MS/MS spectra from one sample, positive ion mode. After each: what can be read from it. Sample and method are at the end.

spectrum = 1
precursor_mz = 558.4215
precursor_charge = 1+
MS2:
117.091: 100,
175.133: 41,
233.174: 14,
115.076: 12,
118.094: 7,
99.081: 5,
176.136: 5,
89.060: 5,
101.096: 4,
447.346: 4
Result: [M+NH4]+ of C27H56O10; best candidate, uncertain: PPG (9), CC(O)COC(C)COC(C)COC(C)COC(C)COC(C)COC(C)COC(C)COC(C)CO. Likely class: Organooxygen compounds. Retention 4.2 min.
Candidates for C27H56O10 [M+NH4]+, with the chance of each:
- 0.67 PPG (9), CC(O)COC(C)COC(C)COC(C)COC(C)COC(C)COC(C)COC(C)COC(C)CO
- 0.33 other
Peak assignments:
- m/z 89.060 C4H9O2+
- m/z 99.081 C6H11O+
- m/z 101.096 C6H13O+
- m/z 115.076 C6H11O2+
- m/z 117.091 C6H13O2+
- m/z 175.133 C9H19O3+
- m/z 233.174 C12H25O4+

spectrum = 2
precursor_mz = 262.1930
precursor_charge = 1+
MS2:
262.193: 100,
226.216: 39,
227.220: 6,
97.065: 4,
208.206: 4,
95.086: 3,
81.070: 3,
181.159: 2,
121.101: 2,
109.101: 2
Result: Precursor loses HCl to 226.216. By mass alone: 97.065 C6H9O+, 95.086 C7H11+, 81.070 C6H9+. Retention 4.2 min.

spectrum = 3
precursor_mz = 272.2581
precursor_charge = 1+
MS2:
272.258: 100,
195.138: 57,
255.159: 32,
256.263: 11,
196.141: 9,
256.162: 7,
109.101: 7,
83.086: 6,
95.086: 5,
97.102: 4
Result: Ion C16H34NO2+, likely [M+NH4]+ of C16H30O2; structure open. Retention 4.2 min.

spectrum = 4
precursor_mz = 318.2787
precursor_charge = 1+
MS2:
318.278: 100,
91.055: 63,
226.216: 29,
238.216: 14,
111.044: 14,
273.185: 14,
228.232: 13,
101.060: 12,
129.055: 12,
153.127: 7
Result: Ion C21H36NO+, likely [M]+ of C21H36NO; structure open. Retention 4.3 min.
Candidates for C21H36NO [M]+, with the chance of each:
- 0.21 CC(=O)CCCCCCCCCC[N+](C)(C)Cc1ccccc1 (in silico)
- 0.79 other
Peak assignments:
- m/z 91.055 C7H7+
- m/z 153.127 C10H17O+
- m/z 226.216 C14H28NO+ (loss of C7H8)
- m/z 228.232 C14H30NO+ (loss of C7H6)
- m/z 238.216 C15H28NO+ (loss of C6H8)
- m/z 318.278 C21H36NO+ (precursor)

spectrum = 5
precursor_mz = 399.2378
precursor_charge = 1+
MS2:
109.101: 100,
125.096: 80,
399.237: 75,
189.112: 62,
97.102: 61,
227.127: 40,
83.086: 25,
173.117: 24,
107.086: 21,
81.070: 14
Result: Ion C21H35O7+, likely [M+H]+ of C21H34O7; structure open. Retention 4.3 min.
Peak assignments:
- m/z 81.070 C6H9+
- m/z 83.086 C6H11+
- m/z 97.102 C7H13+
- m/z 107.086 C8H11+
- m/z 109.101 C8H13+
- m/z 125.096 C8H13O+
- m/z 173.117 C9H17O3+
- m/z 189.112 C9H17O4+
- m/z 227.127 C12H19O4+
- m/z 399.237 C21H35O7+ (precursor)

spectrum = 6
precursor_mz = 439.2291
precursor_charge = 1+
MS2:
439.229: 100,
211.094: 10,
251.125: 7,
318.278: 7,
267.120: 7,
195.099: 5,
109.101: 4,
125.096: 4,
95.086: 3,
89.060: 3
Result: Ion C21H36NaO8+, likely [M+Na]+ of C21H36O8; structure open. A better scan would help confirm this. Retention 4.3 min.
Peak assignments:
- m/z 89.060 C4H9O2+
- m/z 95.086 C7H11+
- m/z 109.101 C8H13+
- m/z 125.096 C8H13O+
- m/z 195.099 C9H16NaO3+
- m/z 211.094 C9H16NaO4+
- m/z 251.125 C12H20NaO4+
- m/z 267.120 C12H20NaO5+
- m/z 439.229 C21H36NaO8+ (precursor)

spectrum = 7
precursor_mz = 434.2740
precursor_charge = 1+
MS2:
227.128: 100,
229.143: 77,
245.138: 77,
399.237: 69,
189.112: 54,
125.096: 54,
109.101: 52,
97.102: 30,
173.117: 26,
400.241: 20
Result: Ion C21H40NO8+, likely [M+NH4]+ of C21H36O8; structure open. Retention 4.3 min.
Peak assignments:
- m/z 97.102 C7H13+
- m/z 109.101 C8H13+
- m/z 125.096 C8H13O+
- m/z 173.117 C9H17O3+
- m/z 189.112 C9H17O4+
- m/z 227.128 C12H19O4+
- m/z 229.143 C12H21O4+
- m/z 245.138 C12H21O5+
- m/z 399.237 C21H35O7+ (loss of H2O + NH3)

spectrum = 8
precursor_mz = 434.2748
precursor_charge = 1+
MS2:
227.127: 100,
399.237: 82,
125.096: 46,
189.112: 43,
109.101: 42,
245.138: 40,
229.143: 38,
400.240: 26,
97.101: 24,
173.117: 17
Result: Ion C21H40NO8+, likely [M+NH4]+ of C21H36O8; structure open. Retention 4.4 min.
Peak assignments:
- m/z 97.101 C7H13+
- m/z 109.101 C8H13+
- m/z 125.096 C8H13O+
- m/z 173.117 C9H17O3+
- m/z 189.112 C9H17O4+
- m/z 227.127 C12H19O4+
- m/z 229.143 C12H21O4+
- m/z 245.138 C12H21O5+
- m/z 399.237 C21H35O7+ (loss of H2O + NH3)

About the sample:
Source given for the study: environmental samples
Acquired on: Q Exactive
Study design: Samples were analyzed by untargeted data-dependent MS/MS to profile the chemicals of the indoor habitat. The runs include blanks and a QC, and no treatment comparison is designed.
Run details: setting: roommates apartment; material: surface swab; extract: 50% ethanol swab
Dataset: MS Human Habitat Group 4
